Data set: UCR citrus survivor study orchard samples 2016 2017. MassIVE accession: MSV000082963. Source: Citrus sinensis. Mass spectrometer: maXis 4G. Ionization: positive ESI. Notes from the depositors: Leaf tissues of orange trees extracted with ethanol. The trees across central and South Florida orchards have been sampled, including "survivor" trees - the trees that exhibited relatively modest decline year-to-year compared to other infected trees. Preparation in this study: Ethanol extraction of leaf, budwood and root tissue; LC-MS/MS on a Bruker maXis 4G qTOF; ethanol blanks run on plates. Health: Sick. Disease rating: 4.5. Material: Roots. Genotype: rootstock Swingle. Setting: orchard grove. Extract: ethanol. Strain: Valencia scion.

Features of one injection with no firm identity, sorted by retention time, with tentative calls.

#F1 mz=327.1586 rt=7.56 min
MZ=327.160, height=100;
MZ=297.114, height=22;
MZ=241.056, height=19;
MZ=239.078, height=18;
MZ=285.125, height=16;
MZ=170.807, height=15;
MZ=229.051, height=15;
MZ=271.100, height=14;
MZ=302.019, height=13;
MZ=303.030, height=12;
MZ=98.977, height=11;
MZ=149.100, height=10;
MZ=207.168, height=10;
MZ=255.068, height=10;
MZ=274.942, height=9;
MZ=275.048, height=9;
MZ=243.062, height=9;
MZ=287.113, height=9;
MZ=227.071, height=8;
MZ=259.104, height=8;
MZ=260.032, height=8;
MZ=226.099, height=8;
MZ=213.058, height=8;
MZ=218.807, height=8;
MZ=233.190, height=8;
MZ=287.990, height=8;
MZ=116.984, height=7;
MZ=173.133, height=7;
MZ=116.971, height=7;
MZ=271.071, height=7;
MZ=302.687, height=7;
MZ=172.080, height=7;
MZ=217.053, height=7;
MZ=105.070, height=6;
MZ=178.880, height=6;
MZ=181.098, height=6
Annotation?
Ion formula probably C20H23O4+. Some main peaks are unassigned, so the spectrum may be mixed.

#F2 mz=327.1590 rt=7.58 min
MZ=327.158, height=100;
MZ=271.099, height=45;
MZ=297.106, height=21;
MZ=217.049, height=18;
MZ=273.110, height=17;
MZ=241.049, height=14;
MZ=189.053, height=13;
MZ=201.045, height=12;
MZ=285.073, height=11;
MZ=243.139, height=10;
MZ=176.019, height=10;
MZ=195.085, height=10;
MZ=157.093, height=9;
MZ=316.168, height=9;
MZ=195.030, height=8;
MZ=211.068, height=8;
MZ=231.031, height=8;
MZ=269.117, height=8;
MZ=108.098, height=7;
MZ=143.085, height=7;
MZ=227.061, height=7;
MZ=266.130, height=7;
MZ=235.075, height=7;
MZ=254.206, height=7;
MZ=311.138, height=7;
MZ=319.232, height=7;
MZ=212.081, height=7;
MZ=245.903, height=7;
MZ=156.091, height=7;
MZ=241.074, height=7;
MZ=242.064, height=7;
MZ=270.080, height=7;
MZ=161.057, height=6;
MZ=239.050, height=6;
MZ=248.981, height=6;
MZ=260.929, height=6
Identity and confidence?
Ion formula probably C20H23O4+.

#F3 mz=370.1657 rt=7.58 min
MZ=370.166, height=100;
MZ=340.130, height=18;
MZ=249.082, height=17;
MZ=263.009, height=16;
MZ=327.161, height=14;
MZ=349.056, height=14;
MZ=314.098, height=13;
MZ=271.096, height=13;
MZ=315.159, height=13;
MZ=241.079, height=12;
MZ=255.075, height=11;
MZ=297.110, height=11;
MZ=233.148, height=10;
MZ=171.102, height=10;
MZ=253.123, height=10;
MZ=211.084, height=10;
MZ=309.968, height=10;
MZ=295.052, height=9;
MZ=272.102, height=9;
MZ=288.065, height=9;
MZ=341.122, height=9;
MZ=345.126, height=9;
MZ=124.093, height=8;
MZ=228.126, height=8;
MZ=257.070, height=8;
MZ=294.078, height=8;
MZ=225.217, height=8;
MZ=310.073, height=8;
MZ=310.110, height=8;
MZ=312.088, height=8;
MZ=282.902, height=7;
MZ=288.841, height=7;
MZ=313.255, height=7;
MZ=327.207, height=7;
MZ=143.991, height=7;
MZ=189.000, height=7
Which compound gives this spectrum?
Ion formula probably C21H24NO5+. A better scan would help confirm this.

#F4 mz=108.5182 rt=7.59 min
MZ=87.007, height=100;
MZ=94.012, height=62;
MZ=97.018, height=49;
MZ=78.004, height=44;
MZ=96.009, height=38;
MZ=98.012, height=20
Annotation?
Not annotated.

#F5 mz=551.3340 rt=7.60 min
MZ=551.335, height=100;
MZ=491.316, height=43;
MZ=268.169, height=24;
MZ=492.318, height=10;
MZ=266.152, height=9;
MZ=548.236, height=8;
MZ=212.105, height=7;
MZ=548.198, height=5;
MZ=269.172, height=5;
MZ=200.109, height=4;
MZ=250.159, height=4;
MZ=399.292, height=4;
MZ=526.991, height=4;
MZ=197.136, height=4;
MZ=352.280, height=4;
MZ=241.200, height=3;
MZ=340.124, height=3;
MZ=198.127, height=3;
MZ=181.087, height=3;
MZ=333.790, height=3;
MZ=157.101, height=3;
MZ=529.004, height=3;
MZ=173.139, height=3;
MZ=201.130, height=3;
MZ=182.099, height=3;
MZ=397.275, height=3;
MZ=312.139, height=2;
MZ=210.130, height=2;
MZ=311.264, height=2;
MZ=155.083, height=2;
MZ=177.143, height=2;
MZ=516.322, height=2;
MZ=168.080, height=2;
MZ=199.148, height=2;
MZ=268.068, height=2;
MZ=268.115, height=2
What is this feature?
Ion formula probably C32H48NaO6+.

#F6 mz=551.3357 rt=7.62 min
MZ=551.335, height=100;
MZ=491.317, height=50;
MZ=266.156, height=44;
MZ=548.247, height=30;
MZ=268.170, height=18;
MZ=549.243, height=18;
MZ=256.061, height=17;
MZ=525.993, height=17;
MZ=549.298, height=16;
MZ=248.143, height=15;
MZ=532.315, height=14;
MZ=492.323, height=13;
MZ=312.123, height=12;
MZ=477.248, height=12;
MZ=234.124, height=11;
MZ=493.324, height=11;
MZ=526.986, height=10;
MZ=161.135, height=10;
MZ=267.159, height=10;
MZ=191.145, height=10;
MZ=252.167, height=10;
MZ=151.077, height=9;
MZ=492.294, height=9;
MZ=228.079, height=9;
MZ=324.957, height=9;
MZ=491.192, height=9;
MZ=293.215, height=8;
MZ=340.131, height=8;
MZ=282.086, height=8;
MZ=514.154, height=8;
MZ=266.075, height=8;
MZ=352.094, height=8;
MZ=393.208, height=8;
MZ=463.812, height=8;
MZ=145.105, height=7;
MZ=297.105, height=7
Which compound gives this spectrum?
Ion formula probably C32H48NaO6+. A better scan would help confirm this. Some main peaks are unassigned, so the spectrum may be mixed.

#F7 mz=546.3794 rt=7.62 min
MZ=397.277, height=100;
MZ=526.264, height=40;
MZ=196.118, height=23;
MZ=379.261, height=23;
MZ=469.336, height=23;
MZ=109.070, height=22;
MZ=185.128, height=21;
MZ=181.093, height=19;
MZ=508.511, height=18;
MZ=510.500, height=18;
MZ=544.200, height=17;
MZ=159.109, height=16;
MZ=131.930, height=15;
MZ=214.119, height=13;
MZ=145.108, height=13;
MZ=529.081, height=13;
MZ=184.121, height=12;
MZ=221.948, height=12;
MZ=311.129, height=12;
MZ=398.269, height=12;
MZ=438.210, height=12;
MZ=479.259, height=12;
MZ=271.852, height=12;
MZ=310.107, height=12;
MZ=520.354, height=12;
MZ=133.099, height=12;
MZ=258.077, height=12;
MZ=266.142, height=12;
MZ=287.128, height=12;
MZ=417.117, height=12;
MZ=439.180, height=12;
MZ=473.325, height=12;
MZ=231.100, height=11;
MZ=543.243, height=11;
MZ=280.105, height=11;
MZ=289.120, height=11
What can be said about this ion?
Ion formula probably C32H52NO6+. A better scan would help confirm this. Some main peaks are unassigned, so the spectrum may be mixed.

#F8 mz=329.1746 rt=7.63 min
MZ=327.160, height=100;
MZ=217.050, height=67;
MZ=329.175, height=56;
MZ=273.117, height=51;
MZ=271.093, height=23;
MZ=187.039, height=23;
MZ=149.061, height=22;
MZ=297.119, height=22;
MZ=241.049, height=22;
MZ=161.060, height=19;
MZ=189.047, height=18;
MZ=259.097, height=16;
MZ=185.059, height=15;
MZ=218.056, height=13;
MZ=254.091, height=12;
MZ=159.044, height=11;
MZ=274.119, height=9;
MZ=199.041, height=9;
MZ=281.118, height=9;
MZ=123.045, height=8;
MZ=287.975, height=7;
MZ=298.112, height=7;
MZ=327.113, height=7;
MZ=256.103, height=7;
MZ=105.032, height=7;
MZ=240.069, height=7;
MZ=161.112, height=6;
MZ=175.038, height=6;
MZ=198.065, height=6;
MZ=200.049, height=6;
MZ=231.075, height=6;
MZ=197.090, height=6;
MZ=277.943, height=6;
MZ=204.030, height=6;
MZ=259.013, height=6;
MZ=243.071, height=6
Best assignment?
Composition C20H25O4+; not identified further.

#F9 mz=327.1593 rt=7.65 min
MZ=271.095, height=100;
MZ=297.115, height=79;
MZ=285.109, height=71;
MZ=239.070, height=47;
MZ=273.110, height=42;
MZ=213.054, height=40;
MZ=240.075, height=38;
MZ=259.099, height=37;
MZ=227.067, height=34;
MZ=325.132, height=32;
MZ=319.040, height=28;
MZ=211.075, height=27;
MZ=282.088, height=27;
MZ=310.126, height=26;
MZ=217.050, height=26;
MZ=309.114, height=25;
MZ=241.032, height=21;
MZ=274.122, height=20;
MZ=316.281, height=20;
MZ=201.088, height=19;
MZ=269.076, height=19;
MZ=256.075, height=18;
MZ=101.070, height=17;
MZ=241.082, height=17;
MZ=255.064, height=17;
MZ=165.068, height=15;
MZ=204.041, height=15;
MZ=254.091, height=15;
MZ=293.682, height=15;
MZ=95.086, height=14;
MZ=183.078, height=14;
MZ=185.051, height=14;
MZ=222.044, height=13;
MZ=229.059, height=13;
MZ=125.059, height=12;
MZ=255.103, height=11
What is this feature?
Precursor loses C4H8 to 271.095. Low-mass fragments fit 101.070 C4H9N2O+, 95.086 C7H11+.

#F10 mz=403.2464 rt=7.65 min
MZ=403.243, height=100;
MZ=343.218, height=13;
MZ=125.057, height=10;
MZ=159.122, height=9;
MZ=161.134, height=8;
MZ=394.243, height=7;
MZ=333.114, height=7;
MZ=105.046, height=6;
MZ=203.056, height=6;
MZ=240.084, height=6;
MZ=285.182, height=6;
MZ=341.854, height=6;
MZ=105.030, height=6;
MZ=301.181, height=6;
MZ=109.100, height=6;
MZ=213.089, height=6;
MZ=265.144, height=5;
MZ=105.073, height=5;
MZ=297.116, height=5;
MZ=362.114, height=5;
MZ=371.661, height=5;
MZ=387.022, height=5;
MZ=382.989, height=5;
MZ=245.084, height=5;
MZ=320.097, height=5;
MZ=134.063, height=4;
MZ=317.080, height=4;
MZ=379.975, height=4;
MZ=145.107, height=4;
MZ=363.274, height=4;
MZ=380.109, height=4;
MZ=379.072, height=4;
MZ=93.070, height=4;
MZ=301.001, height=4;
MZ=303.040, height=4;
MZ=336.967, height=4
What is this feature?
Ion formula probably C22H36NaO5+. A better scan would help confirm this.

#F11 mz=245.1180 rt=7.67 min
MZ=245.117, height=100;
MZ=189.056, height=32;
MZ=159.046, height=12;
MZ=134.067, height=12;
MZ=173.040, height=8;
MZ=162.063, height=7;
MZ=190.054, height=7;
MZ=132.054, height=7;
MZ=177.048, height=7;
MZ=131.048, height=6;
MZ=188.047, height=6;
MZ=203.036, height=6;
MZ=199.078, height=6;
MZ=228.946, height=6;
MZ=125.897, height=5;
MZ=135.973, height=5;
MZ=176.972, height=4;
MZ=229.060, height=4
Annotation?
Ion formula probably C15H17O3+.

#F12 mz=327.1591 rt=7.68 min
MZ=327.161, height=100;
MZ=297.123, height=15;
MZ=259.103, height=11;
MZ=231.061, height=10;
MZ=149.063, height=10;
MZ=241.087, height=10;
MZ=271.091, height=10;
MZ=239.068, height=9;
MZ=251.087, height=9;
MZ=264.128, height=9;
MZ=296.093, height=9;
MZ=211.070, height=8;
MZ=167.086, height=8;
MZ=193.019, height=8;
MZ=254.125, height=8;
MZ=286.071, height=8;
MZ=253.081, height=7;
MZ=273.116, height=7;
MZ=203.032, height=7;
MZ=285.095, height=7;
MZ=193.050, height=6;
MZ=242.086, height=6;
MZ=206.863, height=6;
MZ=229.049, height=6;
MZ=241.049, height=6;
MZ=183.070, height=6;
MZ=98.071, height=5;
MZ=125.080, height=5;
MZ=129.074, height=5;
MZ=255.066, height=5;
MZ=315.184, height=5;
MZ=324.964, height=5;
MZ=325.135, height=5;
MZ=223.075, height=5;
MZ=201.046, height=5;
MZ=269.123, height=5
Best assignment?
Ion formula probably C20H23O4+.

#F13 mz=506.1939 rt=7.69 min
MZ=506.195, height=100, annotation=precursor;
MZ=265.085, height=45;
MZ=266.154, height=36;
MZ=264.098, height=25, annotation=C15H15NNaO2+;
MZ=264.139, height=15, annotation=C18H18NO+;
MZ=208.114, height=12, annotation=C15H14N+;
MZ=236.140, height=9, annotation=C15H19NNa+;
MZ=314.147, height=9;
MZ=259.096, height=9, annotation=C15H15O4+;
MZ=282.101, height=8;
MZ=209.083, height=8;
MZ=266.081, height=8, annotation=C16H12NO3+;
MZ=313.141, height=8;
MZ=234.090, height=7;
MZ=193.089, height=6;
MZ=222.096, height=6;
MZ=283.113, height=6, annotation=C21H15O+;
MZ=255.137, height=5;
MZ=503.271, height=5;
MZ=231.102, height=4, annotation=C14H15O3+;
MZ=267.160, height=4;
MZ=205.150, height=4;
MZ=263.077, height=4;
MZ=279.068, height=4;
MZ=394.961, height=4;
MZ=504.282, height=4;
MZ=265.148, height=4;
MZ=384.823, height=4;
MZ=427.517, height=4;
MZ=222.132, height=3;
MZ=234.132, height=3, annotation=C10H20NO5+;
MZ=235.151, height=3;
MZ=238.137, height=3;
MZ=246.141, height=3;
MZ=250.124, height=3, annotation=C17H16NO+;
MZ=269.076, height=3, annotation=C14H14NaO4+
What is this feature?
Ion formula probably C30H29NNaO5+. This ion alone may not settle the call. Estimated probability 0.82.

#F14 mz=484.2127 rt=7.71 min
MZ=242.119, height=100, annotation=C15H16NO2+;
MZ=484.214, height=91, annotation=precursor;
MZ=243.125, height=27;
MZ=428.147, height=25, annotation=C26H22NO5+ (loss of C4H8);
MZ=482.272, height=22;
MZ=200.104, height=16;
MZ=464.258, height=12;
MZ=172.075, height=11, annotation=C11H10NO+;
MZ=200.071, height=11, annotation=C12H10NO2+;
MZ=195.126, height=10;
MZ=189.053, height=10, annotation=C11H9O3+;
MZ=429.153, height=10;
MZ=410.181, height=8;
MZ=411.209, height=8;
MZ=224.105, height=8, annotation=C15H14NO+;
MZ=252.098, height=7;
MZ=229.081, height=7;
MZ=259.096, height=7, annotation=C15H15O4+;
MZ=309.304, height=7;
MZ=378.107, height=7;
MZ=243.097, height=7;
MZ=360.061, height=7;
MZ=130.961, height=6;
MZ=361.214, height=6;
MZ=202.077, height=6;
MZ=342.109, height=6, annotation=C22H16NO3+;
MZ=207.155, height=6;
MZ=283.089, height=6;
MZ=373.934, height=6;
MZ=178.080, height=5;
MZ=192.092, height=5;
MZ=240.102, height=5, annotation=C15H14NO2+;
MZ=245.095, height=5, annotation=C18H13O+;
MZ=266.150, height=5;
MZ=119.082, height=5;
MZ=155.086, height=5, annotation=C12H11+
Annotation?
Ion formula probably C30H30NO5+. A better scan would help confirm this. Estimated probability 0.83.

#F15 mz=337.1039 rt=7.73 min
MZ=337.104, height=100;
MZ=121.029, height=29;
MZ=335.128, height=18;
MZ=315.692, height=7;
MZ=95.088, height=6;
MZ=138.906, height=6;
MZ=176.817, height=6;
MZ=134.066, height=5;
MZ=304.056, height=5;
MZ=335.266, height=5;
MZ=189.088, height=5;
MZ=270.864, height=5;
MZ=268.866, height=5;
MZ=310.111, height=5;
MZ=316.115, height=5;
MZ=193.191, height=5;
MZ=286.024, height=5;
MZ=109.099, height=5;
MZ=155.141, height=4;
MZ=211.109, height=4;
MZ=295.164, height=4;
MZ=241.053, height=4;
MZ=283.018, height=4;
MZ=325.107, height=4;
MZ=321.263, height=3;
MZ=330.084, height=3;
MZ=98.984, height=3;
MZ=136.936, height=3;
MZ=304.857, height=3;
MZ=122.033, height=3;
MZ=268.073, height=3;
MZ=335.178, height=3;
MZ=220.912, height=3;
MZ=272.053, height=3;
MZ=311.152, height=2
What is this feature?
Ion formula probably C18H18NaO5+.
